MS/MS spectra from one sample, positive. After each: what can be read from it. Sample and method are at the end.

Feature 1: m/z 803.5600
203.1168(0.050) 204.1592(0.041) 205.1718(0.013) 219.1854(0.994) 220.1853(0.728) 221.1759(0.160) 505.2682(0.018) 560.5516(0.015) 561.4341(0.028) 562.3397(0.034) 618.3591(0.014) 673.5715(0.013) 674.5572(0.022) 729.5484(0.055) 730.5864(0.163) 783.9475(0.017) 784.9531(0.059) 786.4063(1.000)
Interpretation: Best ion formula, uncertain: C48H73N4O6+. What was isolated is the M+2 isotope of that ion. tR 14.2 min.

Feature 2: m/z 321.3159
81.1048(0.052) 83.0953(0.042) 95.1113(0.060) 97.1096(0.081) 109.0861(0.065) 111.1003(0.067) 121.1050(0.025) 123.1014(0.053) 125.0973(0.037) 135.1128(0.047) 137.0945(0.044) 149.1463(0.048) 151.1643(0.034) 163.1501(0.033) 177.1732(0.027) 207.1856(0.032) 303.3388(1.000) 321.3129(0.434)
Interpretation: The ion is C22H41O+. This scan alone may not settle the call. Much of the strong signal is not assigned to this ion. tR 13.8 min.

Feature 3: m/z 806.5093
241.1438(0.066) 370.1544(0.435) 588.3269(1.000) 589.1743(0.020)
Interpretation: Best ion formula, uncertain: C48H69N3NaO6+. This scan alone may not settle the call. tR 14.2 min.

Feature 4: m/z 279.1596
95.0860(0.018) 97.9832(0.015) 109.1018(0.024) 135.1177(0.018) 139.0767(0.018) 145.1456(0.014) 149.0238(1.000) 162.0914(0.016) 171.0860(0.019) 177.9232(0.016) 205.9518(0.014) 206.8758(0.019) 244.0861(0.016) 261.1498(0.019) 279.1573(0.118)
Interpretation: Tentatively Dibutyl phthalate, CCCCOC(=O)c1ccccc1C(=O)OCCCC or a related isomer (C16H22O4, [M+H]+). tR 13.8 min.
Possible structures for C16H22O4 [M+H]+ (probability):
  Dibutyl phthalate, CCCCOC(=O)c1ccccc1C(=O)OCCCC 0.51
  Diisobutyl phthalate, CC(C)COC(=O)c1ccccc1C(=O)OCC(C)C 0.07
  MEHP, CCCCC(CC)COC(=O)c1ccccc1C(=O)O 0.05
  not listed 0.37

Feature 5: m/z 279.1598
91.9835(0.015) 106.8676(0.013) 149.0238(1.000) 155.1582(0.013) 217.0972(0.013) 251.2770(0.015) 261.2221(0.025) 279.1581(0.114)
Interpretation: Likely formula C16H22O4 ([M+H]+, ion C16H23O4+). tR 14.0 min.
Possible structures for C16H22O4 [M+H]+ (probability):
  Dibutyl phthalate, CCCCOC(=O)c1ccccc1C(=O)OCCCC 0.30
  Diisobutyl phthalate, CC(C)COC(=O)c1ccccc1C(=O)OCC(C)C 0.08
  Octyl hydrogen phthalate, CCCCCCCCOC(=O)c1ccccc1C(=O)O 0.07
  not listed 0.55

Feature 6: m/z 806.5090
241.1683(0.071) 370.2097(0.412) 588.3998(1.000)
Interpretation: Likely formula C48H69N3O6 ([M+Na]+, ion C48H69N3NaO6+). This scan alone may not settle the call. tR 14.4 min.
Possible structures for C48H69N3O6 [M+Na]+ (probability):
  Irganox 3114, CC(C)(C)c1cc(Cn2c(=O)n(Cc3cc(C(C)(C)C)c(O)c(C(C)(C)C)c3)c(=O)n(Cc3cc(C(C)(C)C)c(O)c(C(C)(C)C)c3)c2=O)cc(C(C)(C)C)c1O 0.30
  not listed 0.70

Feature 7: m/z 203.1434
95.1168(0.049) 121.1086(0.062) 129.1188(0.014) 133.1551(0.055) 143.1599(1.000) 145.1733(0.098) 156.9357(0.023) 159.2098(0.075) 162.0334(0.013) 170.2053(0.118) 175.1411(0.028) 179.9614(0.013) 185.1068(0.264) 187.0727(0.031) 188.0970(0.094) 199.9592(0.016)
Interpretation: Best ion formula, uncertain: C14H19O+. This scan alone may not settle the call. tR 14.4 min.

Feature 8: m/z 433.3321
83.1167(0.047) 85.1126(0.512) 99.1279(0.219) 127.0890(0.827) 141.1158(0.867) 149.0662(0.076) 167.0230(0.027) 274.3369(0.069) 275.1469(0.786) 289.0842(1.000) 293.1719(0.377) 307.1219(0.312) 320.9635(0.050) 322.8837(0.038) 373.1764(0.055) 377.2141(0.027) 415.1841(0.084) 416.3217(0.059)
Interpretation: The ion is C27H45O4+. This scan alone may not settle the call. Much of the strong signal is not assigned to this ion. tR 14.1 min.

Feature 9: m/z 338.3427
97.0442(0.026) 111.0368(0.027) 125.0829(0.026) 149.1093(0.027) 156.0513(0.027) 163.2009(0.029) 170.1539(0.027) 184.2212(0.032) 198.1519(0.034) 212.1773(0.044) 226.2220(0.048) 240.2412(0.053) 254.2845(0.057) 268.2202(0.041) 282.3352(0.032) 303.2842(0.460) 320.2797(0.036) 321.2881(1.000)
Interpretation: The ion is C22H44NO+. This scan alone may not settle the call. Much of the strong signal is not assigned to this ion. tR 14.0 min.

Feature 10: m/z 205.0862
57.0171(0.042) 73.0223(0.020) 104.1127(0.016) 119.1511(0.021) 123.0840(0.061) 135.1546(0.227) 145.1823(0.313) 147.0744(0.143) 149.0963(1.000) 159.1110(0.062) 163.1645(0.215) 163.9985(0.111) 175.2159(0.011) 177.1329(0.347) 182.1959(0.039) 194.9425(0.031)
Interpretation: Best ion formula, uncertain: C12H13O3+. Much of the strong signal is not assigned to this ion. tR 13.8 min.

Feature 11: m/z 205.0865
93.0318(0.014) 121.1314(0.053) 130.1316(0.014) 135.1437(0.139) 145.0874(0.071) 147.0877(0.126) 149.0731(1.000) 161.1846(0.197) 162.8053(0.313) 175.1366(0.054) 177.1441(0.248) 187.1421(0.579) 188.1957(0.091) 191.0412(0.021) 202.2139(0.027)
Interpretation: Best ion formula, uncertain: C12H13O3+. This scan alone may not settle the call. Much of the strong signal is not assigned to this ion. tR 14.0 min.

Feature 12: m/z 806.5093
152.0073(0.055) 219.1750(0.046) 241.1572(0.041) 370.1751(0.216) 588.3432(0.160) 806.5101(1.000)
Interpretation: Fragments: 370.1751 C18H25N3NaO4+, 241.1572 C15H22NaO+, 219.1750 C15H23O+, 152.0073 C3H3N3NaO3+. Tentatively CC(C)Cc1cc(Cn2c(=O)n(Cc3cc(CC(C)C)c(O)c(C(C)(C)C)c3)c(=O)n(Cc3cc(CC(C)C)c(O)c(C(C)(C)C)c3)c2=O)cc(C(C)(C)C)c1O or a related isomer (C48H69N3O6, [M+Na]+). tR 14.2 min.
Possible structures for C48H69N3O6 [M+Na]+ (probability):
  Irganox 3114, CC(C)(C)c1cc(Cn2c(=O)n(Cc3cc(C(C)(C)C)c(O)c(C(C)(C)C)c3)c(=O)n(Cc3cc(C(C)(C)C)c(O)c(C(C)(C)C)c3)c2=O)cc(C(C)(C)C)c1O 0.30
  CC(C)Cc1cc(Cn2c(=O)n(Cc3cc(CC(C)C)c(O)c(C(C)(C)C)c3)c(=O)n(Cc3cc(CC(C)C)c(O)c(C(C)(C)C)c3)c2=O)cc(C(C)(C)C)c1O 0.03
  not listed 0.67

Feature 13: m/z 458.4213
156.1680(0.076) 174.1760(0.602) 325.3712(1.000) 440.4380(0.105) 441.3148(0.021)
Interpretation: Likely formula C27H55NO4 ([M+H]+, ion C27H56NO4+). This scan alone may not settle the call. tR 14.5 min.

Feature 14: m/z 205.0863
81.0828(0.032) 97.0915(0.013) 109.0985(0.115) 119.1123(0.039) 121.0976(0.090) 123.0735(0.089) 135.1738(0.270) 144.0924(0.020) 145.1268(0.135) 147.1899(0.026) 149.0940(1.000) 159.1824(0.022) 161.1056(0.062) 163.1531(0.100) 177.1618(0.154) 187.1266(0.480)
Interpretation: The ion is C12H13O3+. This scan alone may not settle the call. Much of the strong signal is not assigned to this ion. tR 13.7 min.

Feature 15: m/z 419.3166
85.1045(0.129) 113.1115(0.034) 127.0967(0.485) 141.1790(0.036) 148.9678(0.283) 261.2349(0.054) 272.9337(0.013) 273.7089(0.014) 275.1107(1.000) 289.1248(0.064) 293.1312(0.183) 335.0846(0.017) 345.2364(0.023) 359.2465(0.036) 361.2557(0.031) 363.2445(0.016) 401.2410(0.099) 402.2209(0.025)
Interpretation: Best ion formula, uncertain: C26H43O4+. This scan alone may not settle the call. Much of the strong signal is not assigned to this ion. tR 14.1 min.

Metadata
MS platform: LTQ Velos ETD
This injection: run type: pooled QC; method: LC-MS/MS lipidomics, positive mode
Data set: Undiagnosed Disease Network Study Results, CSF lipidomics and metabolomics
